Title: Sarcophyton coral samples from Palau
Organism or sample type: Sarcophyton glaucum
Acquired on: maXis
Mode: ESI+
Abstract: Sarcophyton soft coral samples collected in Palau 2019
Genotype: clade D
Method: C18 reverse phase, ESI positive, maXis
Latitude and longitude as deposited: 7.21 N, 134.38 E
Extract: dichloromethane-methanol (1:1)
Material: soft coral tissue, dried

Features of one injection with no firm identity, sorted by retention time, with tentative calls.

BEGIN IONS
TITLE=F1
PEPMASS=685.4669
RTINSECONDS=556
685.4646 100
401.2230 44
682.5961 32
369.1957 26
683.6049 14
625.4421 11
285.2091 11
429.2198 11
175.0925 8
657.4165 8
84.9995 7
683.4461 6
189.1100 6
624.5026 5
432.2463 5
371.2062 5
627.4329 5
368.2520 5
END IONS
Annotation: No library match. Formula: undetermined.

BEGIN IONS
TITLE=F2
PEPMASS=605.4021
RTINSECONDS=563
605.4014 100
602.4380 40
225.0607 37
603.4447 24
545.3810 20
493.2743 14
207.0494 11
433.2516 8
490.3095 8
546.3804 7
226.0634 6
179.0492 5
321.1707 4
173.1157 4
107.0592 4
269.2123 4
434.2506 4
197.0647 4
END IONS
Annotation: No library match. Formula: undetermined. Precursor loses C2H4O2 to 545.3810.

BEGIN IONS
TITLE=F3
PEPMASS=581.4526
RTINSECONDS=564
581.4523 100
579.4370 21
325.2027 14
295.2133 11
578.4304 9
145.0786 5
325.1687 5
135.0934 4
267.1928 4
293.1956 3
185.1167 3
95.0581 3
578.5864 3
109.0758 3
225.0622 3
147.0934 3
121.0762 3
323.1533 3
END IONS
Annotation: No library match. Formula: undetermined. By mass alone: 109.0758 C6H9N2+.
